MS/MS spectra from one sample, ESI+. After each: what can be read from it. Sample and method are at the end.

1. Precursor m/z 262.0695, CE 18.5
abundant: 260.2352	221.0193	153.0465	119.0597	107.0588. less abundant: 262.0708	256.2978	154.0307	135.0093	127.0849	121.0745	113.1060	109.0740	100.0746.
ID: Fragments with one fitting formula: 119.0597 C7H7N2+, 113.1060 C6H13N2+, 107.0588 C6H7N2+. Formula: undetermined. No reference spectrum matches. Observed at 0.8 min.

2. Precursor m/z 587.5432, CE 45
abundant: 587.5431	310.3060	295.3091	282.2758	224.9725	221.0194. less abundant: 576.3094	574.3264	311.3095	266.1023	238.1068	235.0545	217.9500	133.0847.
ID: The ion is C36H72N2NaO2+. This ion alone may not settle the call. Some main peaks are unassigned, so the spectrum may be mixed. Observed at 0.9 min.

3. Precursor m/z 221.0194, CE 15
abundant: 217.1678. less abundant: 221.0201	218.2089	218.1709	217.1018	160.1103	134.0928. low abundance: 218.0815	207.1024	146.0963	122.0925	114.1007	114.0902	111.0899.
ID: Formula: undetermined. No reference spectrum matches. Observed at 0.9 min.

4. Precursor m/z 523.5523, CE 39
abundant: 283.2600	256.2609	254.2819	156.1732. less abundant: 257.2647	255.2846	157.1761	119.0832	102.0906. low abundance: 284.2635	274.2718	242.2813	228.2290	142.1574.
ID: Fragments with one fitting formula: 156.1732 C10H22N+, 142.1574 C9H20N+. Candidate ion formulas, none certain: C34H71N2O+, score 0.48. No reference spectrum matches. Observed at 1.0 min.

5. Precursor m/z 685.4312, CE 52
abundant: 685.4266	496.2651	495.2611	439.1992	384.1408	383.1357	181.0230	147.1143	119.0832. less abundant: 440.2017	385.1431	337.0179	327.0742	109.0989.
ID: [M+Na]+ of C42H63O4P, probably Tris(2,4-di-tert-butylphenyl)phosphate, CC(C)(C)c1ccc(OP(=O)(Oc2ccc(C(C)(C)C)cc2C(C)(C)C)Oc2ccc(C(C)(C)C)cc2C(C)(C)C)c(C(C)(C)C)c1. Class: Organic phosphoric acids and derivatives. This ion alone may not settle the call. (p = 0.77). Observed at 1.0 min.
Assigned peaks: 496.2651 C28H42NaO4P+•; 685.4266 precursor

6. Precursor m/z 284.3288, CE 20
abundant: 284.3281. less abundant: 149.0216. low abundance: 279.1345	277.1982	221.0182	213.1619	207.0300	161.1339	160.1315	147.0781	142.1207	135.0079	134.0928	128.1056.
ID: Formula: undetermined. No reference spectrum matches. Observed at 1.0 min.

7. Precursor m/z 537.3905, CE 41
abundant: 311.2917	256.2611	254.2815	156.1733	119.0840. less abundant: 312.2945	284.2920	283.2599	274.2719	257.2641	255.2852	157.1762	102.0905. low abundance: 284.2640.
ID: Fragments with one fitting formula: 156.1733 C10H22N+, 119.0840 C9H11+. Formula: undetermined. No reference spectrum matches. Observed at 1.0 min.

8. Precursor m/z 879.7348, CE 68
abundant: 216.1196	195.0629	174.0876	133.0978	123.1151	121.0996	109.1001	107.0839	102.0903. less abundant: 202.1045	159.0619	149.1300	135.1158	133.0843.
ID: Best ion formula, uncertain: C55H100NaO6+. Observed at 1.0 min.
Assigned peaks: 107.0839 C8H11+; 109.1001 C8H13+; 121.0996 C9H13+; 123.1151 C9H15+; 135.1158 C10H15+; 159.0619 C5H12NaO4+; 195.0629 C10H11O4+

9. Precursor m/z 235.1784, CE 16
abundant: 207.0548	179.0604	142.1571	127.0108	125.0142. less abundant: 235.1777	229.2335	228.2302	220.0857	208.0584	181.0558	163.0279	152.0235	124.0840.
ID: Best ion formula, uncertain: C14H23N2O+. This scan alone may not settle the call. Some main peaks are unassigned, so the spectrum may be mixed. Observed at 1.1 min.

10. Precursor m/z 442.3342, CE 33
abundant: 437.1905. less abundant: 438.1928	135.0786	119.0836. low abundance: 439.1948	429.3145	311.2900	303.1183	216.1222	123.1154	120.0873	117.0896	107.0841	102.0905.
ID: Fragments with one fitting formula: 119.0836 C9H11+, 107.0841 C8H11+. Formula: undetermined. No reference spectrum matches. Observed at 1.1 min.

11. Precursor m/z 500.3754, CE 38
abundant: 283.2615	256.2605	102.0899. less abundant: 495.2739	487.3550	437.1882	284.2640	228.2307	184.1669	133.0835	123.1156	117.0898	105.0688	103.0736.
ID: Fragments with one fitting formula: 123.1156 C9H15+, 105.0688 C8H9+. Formula: undetermined. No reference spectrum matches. Observed at 1.1 min.

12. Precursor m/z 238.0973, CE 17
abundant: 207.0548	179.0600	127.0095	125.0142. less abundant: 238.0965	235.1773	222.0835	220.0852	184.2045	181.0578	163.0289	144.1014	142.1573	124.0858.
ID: The ion is C13H17ClNO+. Observed at 1.1 min.

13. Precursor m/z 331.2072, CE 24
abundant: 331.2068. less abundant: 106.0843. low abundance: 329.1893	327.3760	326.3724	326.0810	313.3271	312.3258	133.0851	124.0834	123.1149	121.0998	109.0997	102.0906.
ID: Fragments with one fitting formula: 133.0851 C6H13O3+, 123.1149 C9H15+, 121.0998 C9H13+, 109.0997 C8H13+. Formula: undetermined. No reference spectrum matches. Observed at 1.1 min.

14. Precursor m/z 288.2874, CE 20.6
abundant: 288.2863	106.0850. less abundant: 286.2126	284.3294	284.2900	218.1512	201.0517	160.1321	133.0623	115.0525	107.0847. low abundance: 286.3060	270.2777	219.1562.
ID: The ion is C17H38NO2+. Observed at 1.1 min.

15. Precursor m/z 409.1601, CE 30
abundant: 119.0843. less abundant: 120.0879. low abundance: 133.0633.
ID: [M+Na]+ of C22H26O6; best candidate, uncertain: Cc1ccc(C2OC3COC(c4ccc(C)cc4)OC3C(C(O)CO)O2)cc1. This ion alone may not settle the call. (p = 0.51). Observed at 1.2 min.
Assigned peaks: 119.0843 C9H11+

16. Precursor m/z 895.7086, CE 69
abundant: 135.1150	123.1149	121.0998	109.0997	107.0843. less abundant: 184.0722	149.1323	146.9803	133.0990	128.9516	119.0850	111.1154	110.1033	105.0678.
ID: Best ion formula, uncertain: C55H100KO6+. Observed at 1.3 min.
Assigned peaks: 107.0843 C8H11+; 109.0997 C8H13+; 111.1154 C8H15+; 119.0850 C9H11+; 121.0998 C9H13+; 123.1149 C9H15+; 135.1150 C10H15+; 184.0722 C9H12O4+•

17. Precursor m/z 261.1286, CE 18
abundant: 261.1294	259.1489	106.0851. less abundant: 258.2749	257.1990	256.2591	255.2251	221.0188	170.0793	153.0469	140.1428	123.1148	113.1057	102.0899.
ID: Fragments with one fitting formula: 113.1057 C6H13N2+. Formula: undetermined. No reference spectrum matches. Observed at 1.3 min.

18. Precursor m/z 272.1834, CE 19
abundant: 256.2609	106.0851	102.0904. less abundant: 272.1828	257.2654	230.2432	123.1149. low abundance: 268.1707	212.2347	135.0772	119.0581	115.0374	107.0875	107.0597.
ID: Best ion formula, uncertain: C14H26NO4+. This spectrum alone may not be enough to confirm it. (p = 0.73). Observed at 1.4 min.
Assigned peaks: 102.0904 C5H12NO+; 106.0851 C4H12NO2+; 115.0374 C5H7O3+; 123.1149 C9H15+; 272.1828 precursor

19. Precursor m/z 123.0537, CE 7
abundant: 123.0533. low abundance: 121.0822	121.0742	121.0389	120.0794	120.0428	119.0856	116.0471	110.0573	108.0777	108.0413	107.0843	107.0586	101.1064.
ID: Fragments with one fitting formula: 107.0586 C6H7N2+. Formula: undetermined. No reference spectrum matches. Observed at 1.5 min.

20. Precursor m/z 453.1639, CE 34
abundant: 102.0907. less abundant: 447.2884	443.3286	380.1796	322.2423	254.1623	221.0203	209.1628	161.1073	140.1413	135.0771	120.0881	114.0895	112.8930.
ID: Best ion formula, uncertain: C24H30KO6+. This ion alone may not settle the call. Some main peaks are unassigned, so the spectrum may be mixed. Observed at 1.5 min.

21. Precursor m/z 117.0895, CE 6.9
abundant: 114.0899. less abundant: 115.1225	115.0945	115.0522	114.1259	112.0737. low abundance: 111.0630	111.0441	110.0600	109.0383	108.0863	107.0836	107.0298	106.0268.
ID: Formula: undetermined. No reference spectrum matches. Observed at 1.5 min.

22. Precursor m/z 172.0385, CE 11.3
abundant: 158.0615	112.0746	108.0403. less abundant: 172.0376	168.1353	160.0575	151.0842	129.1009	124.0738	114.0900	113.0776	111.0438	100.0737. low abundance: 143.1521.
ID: Formula: undetermined. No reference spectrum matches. Observed at 1.6 min.

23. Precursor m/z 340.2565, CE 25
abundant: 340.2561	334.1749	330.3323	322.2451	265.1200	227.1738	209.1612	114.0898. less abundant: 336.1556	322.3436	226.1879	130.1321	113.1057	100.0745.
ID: The ion is C18H34N3O3+. This scan alone may not settle the call. Some main peaks are unassigned, so the spectrum may be mixed. Observed at 1.6 min.

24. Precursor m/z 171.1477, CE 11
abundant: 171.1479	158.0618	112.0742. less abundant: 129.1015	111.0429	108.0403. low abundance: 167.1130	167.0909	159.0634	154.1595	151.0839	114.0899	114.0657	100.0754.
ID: Best ion formula, uncertain: C9H19N2O+. This spectrum alone may not be enough to confirm it. Observed at 1.6 min.

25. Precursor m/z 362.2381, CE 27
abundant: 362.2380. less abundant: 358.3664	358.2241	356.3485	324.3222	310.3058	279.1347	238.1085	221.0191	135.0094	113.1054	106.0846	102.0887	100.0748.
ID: Best ion formula, uncertain: C18H33N3NaO3+. This ion alone may not settle the call. Observed at 1.7 min.

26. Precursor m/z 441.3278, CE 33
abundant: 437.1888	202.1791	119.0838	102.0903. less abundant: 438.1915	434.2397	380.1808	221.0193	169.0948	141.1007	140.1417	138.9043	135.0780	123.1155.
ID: Fragments with one fitting formula: 140.1417 C9H18N+, 123.1155 C9H15+, 119.0838 C9H11+. Formula: undetermined. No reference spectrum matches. Observed at 1.7 min.

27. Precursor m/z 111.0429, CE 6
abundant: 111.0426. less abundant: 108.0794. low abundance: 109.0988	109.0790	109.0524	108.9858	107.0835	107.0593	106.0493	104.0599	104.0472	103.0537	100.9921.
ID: Formula: undetermined. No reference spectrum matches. Observed at 1.8 min.

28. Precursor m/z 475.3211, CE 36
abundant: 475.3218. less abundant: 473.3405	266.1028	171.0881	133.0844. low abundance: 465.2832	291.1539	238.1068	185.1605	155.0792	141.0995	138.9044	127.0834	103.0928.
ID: Formula: undetermined. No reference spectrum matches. Observed at 2.0 min.

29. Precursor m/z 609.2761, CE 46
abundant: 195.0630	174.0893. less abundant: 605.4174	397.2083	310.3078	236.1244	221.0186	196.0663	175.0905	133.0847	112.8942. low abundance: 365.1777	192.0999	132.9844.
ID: [M+H]+ of C33H40N2O9, probably Reserpine, COC(=O)C1C2CC3c4[nH]c5cc(OC)ccc5c4CCN3CC2CC(OC(=O)c2cc(OC)c(OC)c(OC)c2)C1OC. (p = 0.73). Observed at 2.0 min.
Possible structures for C33H40N2O9 [M+H]+ (probability): Reserpine, COC(=O)C1C2CC3c4[nH]c5cc(OC)ccc5c4CCN3CC2CC(OC(=O)c2cc(OC)c(OC)c(OC)c2)C1OC, p=0.73; Methoserpidine, COC(=O)C1C2CC3c4[nH]c5ccc(OC)cc5c4CCN3CC2CC(OC(=O)c2cc(OC)c(OC)c(OC)c2)C1OC, p=0.20; COC(=O)C1C(OC)C(OC(=O)c2cc(OC)c(OC)c(OC)c2)CC2CCN3CCc4c([nH]c5cc(OC)ccc45)C3C21, p=0.03; something else, p=0.04
Assigned peaks: 174.0893 C11H12NO+; 192.0999 C11H14NO2+; 195.0630 C10H11O4+; 221.0186 C9H5N2O5+; 365.1777 C16H29O9+; 397.2083 C23H29N2O4+

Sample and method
Sample origin: Homo sapiens
MS platform: Agilent 6550 QTOF
Material: follicular fluid
Method: HILIC positive mode
Clinical group: unexplained infertility
Sample: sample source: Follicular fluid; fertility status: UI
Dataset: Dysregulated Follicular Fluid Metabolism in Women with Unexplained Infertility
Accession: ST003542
